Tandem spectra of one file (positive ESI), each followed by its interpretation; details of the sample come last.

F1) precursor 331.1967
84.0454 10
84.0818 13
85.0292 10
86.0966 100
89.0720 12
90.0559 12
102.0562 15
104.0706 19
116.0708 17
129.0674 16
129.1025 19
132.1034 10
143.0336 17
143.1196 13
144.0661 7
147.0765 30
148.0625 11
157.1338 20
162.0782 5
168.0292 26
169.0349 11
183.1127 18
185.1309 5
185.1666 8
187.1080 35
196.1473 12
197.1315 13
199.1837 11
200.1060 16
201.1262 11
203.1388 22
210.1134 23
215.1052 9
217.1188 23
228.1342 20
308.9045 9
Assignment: Likely formula C14H26N4O5 ([M+H]+, ion C14H27N4O5+). This scan alone may not settle the call. (p = 0.82). It comes off at 1.0 min.

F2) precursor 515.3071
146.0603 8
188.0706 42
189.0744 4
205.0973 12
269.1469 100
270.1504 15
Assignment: Likely formula C11H22N2O4 ([2M+Na]+, ion C22H44N4NaO8+). This ion alone may not settle the call. (p = 0.82). It comes off at 1.0 min.

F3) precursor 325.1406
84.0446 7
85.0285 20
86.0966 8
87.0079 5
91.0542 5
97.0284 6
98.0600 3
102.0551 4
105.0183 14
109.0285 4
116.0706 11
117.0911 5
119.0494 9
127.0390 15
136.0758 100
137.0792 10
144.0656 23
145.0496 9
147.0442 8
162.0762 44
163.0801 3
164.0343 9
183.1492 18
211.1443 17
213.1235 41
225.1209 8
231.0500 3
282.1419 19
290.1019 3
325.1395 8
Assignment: Peaks explained: 213.1235 C10H17N2O3+, 162.0762 C6H12NO4+, 144.0656 C6H10NO3+, 136.0758 C8H10NO+. Likely formula C15H20N2O6 ([M+H]+, ion C15H21N2O6+). Likely class: Carboxylic acids and derivatives. (p = 0.78). It comes off at 1.1 min.

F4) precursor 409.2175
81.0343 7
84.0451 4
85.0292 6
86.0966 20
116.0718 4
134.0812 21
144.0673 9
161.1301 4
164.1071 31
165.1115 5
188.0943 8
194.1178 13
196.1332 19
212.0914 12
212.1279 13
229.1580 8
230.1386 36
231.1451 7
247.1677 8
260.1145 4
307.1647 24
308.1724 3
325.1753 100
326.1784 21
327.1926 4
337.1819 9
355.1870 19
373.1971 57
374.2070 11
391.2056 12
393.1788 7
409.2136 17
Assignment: Candidate ion formulas, none certain: C17H33N2O9+ 0.67. The first would be C17H32N2O9 as [M+H]+. Assuming C17H33N2O9+: fragments: 373.1971 C17H29N2O7+, 325.1753 C16H25N2O5+, 230.1386 C11H20NO4+. Mass differences fit H2O to 391.2056, 2 H2O to 373.1971, 3 H2O to 355.1870. It comes off at 1.2 min.

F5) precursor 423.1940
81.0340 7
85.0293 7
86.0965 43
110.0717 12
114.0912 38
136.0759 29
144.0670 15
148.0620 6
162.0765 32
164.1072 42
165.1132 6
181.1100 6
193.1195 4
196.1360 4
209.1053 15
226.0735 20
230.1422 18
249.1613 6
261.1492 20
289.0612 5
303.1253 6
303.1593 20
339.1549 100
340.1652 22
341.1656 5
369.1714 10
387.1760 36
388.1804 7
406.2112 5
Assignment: Likely formula C17H30N2O10 ([M+H]+, ion C17H31N2O10+). (p = 0.88). It comes off at 1.2 min.
Possible structures for C17H30N2O10 [M+H]+ (probability): 14% N-Fructosyl isoleucylglutamate, CCC(C)C(NCC1(O)OCC(O)C(O)C1O)C(=O)NC(CCC(=O)O)C(=O)O; 10% CC(C)CC(NCC(=O)C(O)C(O)C(O)CO)C(=O)NC(CCC(=O)O)C(=O)O (in silico); 76% other

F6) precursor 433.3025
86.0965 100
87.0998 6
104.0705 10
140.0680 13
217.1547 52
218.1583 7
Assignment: Best ion formula, uncertain: C20H41N4O6+. This ion alone may not settle the call. (p = 0.66). It comes off at 1.3 min.

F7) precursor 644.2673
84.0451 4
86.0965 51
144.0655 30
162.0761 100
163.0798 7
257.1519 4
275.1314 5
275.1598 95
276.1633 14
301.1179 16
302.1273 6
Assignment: Fragments with one fitting formula: 144.0655 C6H10NO3+, 86.0965 C5H12N+. Commonly read as 86.0965 (leucine or isoleucine immonium), though other structures fit. It comes off at 1.5 min.

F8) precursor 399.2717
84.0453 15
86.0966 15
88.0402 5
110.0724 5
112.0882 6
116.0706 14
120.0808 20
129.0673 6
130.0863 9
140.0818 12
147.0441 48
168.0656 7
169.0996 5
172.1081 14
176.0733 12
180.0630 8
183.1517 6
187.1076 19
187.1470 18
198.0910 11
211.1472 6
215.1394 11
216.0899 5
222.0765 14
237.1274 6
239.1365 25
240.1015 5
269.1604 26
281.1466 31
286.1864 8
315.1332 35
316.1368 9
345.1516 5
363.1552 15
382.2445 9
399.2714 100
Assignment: Mass differences fit NH3 to 382.2445. Fragments with one fitting formula: 120.0808 C8H10N+, 86.0966 C5H12N+, 84.0453 C4H6NO+. Commonly read as 120.0808 (phenylalanine immonium), 86.0966 (leucine or isoleucine immonium), 84.0453 (glutamate or glutamine fragment), though other structures fit. It comes off at 1.6 min.

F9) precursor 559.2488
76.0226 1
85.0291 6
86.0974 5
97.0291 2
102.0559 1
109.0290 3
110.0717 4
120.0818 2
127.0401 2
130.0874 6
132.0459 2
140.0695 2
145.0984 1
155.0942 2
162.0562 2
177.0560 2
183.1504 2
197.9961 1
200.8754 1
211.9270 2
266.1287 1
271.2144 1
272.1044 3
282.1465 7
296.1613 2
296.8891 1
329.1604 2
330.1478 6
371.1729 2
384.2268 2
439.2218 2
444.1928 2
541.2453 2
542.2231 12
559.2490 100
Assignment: Mass differences fit NH3 to 542.2231. Fragments with one fitting formula: 109.0290 C6H5O2+, 86.0974 C5H12N+, 85.0291 C4H5O2+. Commonly read as 86.0974 (leucine or isoleucine immonium), though other structures fit. It comes off at 1.8 min.

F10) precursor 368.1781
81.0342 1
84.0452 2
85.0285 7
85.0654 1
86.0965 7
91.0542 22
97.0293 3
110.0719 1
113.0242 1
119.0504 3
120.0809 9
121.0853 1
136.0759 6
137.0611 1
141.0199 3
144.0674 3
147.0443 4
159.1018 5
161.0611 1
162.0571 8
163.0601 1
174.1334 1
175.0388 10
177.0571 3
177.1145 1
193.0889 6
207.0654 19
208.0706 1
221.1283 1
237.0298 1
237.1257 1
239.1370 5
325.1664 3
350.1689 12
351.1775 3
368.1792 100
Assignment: Mass differences fit H2O to 350.1689, C5H7NO3 to 239.1370. Fragments with one fitting formula: 120.0809 C8H10N+, 91.0542 C7H7+, 86.0965 C5H12N+. Commonly read as 120.0809 (phenylalanine immonium), 91.0542 (benzyl or tropylium), 86.0965 (leucine or isoleucine immonium), though other structures fit. It comes off at 2.0 min.

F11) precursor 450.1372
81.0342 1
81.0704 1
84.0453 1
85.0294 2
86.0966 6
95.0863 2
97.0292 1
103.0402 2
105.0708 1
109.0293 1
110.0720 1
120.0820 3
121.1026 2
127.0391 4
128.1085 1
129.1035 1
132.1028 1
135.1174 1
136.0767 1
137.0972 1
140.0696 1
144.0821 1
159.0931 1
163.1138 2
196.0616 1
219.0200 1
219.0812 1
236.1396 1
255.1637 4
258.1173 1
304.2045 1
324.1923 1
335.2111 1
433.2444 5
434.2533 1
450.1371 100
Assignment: Fragments with one fitting formula: 95.0863 C7H11+, 86.0966 C5H12N+, 81.0704 C6H9+. Commonly read as 86.0966 (leucine or isoleucine immonium), though other structures fit. It comes off at 2.1 min.

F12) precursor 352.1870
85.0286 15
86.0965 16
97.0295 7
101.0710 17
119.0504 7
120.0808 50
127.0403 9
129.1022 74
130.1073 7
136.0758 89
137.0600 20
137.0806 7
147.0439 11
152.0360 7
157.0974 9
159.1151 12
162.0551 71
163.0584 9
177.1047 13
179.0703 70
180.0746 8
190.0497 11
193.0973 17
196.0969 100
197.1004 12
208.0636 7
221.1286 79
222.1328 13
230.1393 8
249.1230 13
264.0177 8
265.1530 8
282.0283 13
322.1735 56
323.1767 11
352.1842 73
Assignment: Candidate ion formulas, none certain: C17H26N3O5+ 0.25. Fragments with one fitting formula: 120.0808 C8H10N+, 101.0710 C4H9N2O+, 86.0965 C5H12N+. Commonly read as 120.0808 (phenylalanine immonium), 86.0965 (leucine or isoleucine immonium), though other structures fit. It comes off at 2.1 min.

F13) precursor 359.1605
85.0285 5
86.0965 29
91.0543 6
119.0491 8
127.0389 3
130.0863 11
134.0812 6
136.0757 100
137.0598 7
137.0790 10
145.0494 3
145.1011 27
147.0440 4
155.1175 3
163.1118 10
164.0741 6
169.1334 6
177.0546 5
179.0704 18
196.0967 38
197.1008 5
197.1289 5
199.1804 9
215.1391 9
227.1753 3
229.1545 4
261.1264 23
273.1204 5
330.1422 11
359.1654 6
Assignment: Fragments: 196.0967 C10H14NO3+, 136.0757 C8H10NO+. [M+H]+ of C19H22N2O5; a weak lead is COC(=O)C(Cc1ccc(O)cc1)NC(=O)C(N)Cc1ccc(O)cc1 or something close to it. Likely class: Carboxylic acids and derivatives. (p = 0.55). It comes off at 2.1 min.
Possible structures for C19H22N2O5 [M+H]+ (probability): 55% COC(=O)C(Cc1ccc(O)cc1)NC(=O)C(N)Cc1ccc(O)cc1; 45% other

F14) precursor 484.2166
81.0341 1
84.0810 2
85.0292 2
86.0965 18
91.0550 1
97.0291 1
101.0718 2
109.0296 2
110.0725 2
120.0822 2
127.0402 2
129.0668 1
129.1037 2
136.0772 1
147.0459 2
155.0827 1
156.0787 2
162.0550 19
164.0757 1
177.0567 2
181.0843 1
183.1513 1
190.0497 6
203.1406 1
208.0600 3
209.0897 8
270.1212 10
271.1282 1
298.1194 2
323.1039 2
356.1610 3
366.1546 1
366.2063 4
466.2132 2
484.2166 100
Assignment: Fragments with one fitting formula: 86.0965 C5H12N+, 85.0292 C4H5O2+, 84.0810 C5H10N+. Commonly read as 86.0965 (leucine or isoleucine immonium), though other structures fit. It comes off at 2.2 min.

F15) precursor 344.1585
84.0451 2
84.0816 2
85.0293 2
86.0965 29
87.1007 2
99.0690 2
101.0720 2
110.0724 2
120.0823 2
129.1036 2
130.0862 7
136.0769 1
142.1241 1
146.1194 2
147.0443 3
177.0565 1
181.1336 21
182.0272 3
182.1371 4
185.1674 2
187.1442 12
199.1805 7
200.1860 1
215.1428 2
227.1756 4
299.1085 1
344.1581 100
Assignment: Likely formula C16H23N3O4 ([M+Na]+, ion C16H23N3NaO4+). This ion alone may not settle the call. (p = 0.78). It comes off at 2.3 min.

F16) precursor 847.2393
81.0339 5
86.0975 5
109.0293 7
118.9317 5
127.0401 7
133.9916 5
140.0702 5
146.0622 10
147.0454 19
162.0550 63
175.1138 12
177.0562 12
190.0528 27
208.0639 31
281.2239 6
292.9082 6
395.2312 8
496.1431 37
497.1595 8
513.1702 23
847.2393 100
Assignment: Fragments with one fitting formula: 109.0293 C6H5O2+, 81.0339 C5H5O+. It comes off at 2.3 min.

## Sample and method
Source: Zea mays
Acquired on: Q-Exactive
Preparation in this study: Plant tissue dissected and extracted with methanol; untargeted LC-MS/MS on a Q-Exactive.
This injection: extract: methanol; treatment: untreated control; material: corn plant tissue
Dataset: Corn-Bacillus Interaction V
